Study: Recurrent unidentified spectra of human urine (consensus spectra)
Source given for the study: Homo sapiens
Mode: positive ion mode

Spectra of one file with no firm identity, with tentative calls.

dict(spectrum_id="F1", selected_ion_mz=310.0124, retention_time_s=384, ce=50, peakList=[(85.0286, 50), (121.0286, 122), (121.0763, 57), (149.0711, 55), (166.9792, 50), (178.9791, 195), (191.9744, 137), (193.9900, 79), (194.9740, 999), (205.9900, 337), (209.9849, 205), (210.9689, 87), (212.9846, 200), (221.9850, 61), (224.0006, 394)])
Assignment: Reads as metal adduct ion. (p = 0.63)

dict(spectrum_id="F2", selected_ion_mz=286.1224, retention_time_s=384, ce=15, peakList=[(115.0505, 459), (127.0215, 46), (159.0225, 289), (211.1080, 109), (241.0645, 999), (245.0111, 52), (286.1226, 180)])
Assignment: Neutral losses: C2H7N to 241.0645. Formula candidates: C12H20N3O3S+ (score 0.81, explains 61%). The first would be C12H19N3O3S as [M+H]+. If C12H20N3O3S+: main product ions: 241.0645 C10H13N2O3S+, 211.1080 C10H15N2O3+, 159.0225 C5H7N2O2S+, 127.0215 C6H7OS+, 115.0505 C4H7N2O2+.

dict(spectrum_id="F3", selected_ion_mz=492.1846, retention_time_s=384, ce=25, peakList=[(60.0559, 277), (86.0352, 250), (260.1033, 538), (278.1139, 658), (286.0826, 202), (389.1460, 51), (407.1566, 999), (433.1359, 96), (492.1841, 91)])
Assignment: Unknown.

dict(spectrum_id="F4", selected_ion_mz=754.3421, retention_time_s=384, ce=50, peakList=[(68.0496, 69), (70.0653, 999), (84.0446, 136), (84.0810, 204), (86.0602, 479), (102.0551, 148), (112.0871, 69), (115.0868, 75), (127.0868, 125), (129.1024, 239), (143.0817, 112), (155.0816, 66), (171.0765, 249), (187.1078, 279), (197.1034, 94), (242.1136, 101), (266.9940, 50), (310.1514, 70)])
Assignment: Small ions: 171.0765 C7H11N2O3+, 155.0816 C7H11N2O2+, 143.0817 C6H11N2O2+, 129.1024 C6H13N2O+, 127.0868 C6H11N2O+, 115.0868 C5H11N2O+, 112.0871 C5H10N3+, 102.0551 C4H8NO2+, 86.0602 C4H8NO+, 84.0810 C5H10N+, 84.0446 C4H6NO+, 70.0653 C4H8N+, 68.0496 C4H6N+.

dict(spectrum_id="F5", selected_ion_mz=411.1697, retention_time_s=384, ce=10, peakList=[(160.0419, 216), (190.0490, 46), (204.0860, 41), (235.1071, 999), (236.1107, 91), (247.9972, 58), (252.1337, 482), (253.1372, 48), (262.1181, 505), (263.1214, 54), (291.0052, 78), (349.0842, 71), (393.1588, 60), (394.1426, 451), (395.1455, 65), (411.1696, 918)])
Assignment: Ion C18H27N4O5S+, likely [M+H]+ of C18H26N4O5S; structure open. (p = 0.86).
Assigned peaks: 252.1337: C12H18N3O3+; 262.1181: C13H16N3O3+; 393.1588: C18H25N4O4S+ loss of H2O; 394.1426: C18H24N3O5S+ loss of NH3; 411.1696: C18H27N4O5S+ (precursor)
Possible structures for C18H26N4O5S [M+H]+ (probability): CCNC(=O)C(NC(=O)C(N)c1ccc(O)cc1)C1NC(C(=O)O)C(C)(C)S1 (in silico) (0.15); not listed (0.85)

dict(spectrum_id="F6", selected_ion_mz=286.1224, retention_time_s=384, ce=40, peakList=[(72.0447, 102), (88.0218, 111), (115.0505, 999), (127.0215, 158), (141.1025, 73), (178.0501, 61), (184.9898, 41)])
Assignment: Ion formula probably C12H20N3O3S+. (p = 0.52).
Assigned peaks: 72.0447: C3H6NO+; 88.0218: C3H6NS+; 115.0505: C4H7N2O2+; 127.0215: C6H7OS+; 141.1025: C7H13N2O+; 178.0501: C9H8NO3+

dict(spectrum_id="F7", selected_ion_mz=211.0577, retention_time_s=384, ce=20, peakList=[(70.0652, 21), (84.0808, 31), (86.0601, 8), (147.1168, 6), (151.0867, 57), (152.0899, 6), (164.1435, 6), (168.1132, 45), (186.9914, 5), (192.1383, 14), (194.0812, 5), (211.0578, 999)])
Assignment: No annotation.

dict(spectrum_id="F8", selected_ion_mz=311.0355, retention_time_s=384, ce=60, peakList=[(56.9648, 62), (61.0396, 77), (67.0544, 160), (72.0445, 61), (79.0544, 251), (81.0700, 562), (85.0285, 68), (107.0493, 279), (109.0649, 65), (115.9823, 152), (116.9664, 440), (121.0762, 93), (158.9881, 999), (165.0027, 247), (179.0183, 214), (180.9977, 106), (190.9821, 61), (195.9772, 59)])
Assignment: Small ions: 109.0649 C7H9O+, 107.0493 C7H7O+, 85.0285 C4H5O2+, 81.0700 C6H9+, 79.0544 C6H7+, 72.0445 C3H6NO+, 67.0544 C5H7+.

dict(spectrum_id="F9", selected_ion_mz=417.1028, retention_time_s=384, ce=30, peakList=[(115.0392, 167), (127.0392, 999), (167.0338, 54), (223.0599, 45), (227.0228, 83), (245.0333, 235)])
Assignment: Small ions: 127.0392 C6H7O3+, 115.0392 C5H7O3+.

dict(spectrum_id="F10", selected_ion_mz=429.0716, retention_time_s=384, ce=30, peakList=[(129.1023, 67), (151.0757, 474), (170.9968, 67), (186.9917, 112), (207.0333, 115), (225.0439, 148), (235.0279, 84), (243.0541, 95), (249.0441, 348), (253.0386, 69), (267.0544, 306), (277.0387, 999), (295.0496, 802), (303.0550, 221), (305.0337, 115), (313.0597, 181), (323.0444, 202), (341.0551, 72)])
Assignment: Small ions: 151.0757 C9H11O2+, 129.1023 C6H13N2O+.

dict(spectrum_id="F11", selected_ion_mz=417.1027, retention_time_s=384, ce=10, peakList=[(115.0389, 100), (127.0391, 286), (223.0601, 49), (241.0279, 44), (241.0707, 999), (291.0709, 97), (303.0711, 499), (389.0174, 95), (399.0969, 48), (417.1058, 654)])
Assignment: Neutral losses: C6H8O6 to 241.0707. Formula candidates: C17H21O12+ (score 0.88, explains 75%). If C17H21O12+: peaks explained: 303.0711 C12H15O9+, 291.0709 C11H15O9+, 241.0707 C11H13O6+, 223.0601 C11H11O5+, 127.0391 C6H7O3+, 115.0389 C5H7O3+.

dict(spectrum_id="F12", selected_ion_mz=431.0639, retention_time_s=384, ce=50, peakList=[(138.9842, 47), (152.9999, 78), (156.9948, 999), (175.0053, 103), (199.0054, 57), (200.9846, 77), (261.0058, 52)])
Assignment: Reads as iron adduct ion (FeC16H23O10+). (p = 0.50)

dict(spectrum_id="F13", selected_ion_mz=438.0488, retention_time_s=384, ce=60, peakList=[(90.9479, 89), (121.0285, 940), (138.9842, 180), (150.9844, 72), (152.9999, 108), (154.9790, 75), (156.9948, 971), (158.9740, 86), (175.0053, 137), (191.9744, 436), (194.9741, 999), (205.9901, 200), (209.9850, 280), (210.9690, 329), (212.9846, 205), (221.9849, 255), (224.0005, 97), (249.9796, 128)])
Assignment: Not annotated.

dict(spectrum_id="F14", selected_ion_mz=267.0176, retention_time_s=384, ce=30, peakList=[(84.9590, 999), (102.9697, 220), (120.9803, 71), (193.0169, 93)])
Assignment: Reads as calcium adduct ion (CaC10H11O6+). (p = 0.74)

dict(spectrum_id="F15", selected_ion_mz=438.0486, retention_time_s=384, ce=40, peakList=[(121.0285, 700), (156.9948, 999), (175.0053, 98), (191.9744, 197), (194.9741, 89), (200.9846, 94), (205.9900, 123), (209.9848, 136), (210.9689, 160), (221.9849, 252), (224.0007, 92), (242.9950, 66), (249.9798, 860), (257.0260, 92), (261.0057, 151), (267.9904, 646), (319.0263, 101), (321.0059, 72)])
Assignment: Unassigned.

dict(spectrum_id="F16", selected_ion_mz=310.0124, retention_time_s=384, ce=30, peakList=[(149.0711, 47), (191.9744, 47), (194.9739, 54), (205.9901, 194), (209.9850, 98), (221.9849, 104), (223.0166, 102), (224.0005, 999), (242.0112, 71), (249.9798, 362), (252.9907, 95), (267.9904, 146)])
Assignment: Reads as inorganic or metal-containing ion. A better scan would help confirm this. (p = 0.78)

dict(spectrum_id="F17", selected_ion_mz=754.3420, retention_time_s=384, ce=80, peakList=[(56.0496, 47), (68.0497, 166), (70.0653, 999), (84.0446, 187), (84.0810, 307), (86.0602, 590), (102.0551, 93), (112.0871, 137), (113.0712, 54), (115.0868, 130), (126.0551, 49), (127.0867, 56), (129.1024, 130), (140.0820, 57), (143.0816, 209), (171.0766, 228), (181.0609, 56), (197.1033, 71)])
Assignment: Small ions: 171.0766 C7H11N2O3+, 143.0816 C6H11N2O2+, 140.0820 C6H10N3O+, 129.1024 C6H13N2O+, 127.0867 C6H11N2O+, 115.0868 C5H11N2O+, 113.0712 C5H9N2O+, 112.0871 C5H10N3+, 102.0551 C4H8NO2+, 86.0602 C4H8NO+, 84.0810 C5H10N+, 84.0446 C4H6NO+, 70.0653 C4H8N+, 68.0497 C4H6N+. Formula candidates: C36H48N7O11+ (score 0.10, explains 100%).

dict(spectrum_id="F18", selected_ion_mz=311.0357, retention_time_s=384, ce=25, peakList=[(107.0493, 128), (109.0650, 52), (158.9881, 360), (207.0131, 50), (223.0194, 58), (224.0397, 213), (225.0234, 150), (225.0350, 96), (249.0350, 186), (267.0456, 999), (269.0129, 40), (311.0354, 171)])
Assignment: Neutral losses: CO2 to 267.0456. Small ions: 109.0650 C7H9O+, 107.0493 C7H7O+.

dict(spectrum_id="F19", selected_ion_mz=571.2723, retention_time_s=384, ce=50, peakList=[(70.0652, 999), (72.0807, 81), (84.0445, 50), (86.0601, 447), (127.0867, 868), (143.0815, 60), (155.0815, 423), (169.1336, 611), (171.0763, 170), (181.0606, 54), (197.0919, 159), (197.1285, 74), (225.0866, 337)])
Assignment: Small ions: 171.0763 C7H11N2O3+, 169.1336 C9H17N2O+, 155.0815 C7H11N2O2+, 143.0815 C6H11N2O2+, 127.0867 C6H11N2O+, 86.0601 C4H8NO+, 72.0807 C4H10N+, 70.0652 C4H8N+.

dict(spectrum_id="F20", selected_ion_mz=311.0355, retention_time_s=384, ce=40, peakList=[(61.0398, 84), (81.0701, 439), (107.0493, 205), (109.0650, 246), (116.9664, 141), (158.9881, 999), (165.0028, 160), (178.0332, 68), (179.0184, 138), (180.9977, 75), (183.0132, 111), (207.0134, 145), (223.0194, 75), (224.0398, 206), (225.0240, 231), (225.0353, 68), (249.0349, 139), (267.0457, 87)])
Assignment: Small ions: 109.0650 C7H9O+, 107.0493 C7H7O+, 81.0701 C6H9+.

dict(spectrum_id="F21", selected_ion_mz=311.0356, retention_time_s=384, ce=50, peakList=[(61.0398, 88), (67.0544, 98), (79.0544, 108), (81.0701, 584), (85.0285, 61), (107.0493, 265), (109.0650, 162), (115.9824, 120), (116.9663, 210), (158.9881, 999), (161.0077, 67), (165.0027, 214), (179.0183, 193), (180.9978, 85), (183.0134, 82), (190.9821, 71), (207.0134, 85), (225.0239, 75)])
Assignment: Small ions: 109.0650 C7H9O+, 107.0493 C7H7O+, 85.0285 C4H5O2+, 81.0701 C6H9+, 79.0544 C6H7+, 67.0544 C5H7+.

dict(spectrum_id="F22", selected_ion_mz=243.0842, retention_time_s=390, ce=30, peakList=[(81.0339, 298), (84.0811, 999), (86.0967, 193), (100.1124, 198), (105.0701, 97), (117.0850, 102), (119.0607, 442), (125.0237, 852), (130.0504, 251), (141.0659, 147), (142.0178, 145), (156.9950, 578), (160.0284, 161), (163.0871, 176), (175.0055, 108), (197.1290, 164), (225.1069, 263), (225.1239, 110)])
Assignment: Small ions: 141.0659 C6H9N2O2+, 119.0607 C7H7N2+, 105.0701 C8H9+, 84.0811 C5H10N+, 81.0339 C5H5O+.

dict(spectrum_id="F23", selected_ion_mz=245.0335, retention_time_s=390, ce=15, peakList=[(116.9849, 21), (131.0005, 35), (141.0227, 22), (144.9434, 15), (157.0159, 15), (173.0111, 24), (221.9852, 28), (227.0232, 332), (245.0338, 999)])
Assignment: Reads as calcium adduct ion (CaC5H16NO5Cl+). (p = 0.67)

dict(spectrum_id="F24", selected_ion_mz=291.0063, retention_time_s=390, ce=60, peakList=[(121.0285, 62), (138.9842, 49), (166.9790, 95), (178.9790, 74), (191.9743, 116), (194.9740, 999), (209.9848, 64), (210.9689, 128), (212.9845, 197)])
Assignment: Reads as inorganic or metal-containing ion. (p = 0.80)

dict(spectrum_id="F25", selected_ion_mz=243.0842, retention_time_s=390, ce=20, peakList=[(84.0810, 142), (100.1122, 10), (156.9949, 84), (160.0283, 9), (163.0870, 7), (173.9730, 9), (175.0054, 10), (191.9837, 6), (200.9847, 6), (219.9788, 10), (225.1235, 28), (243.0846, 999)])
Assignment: Small ions: 84.0810 C5H10N+.
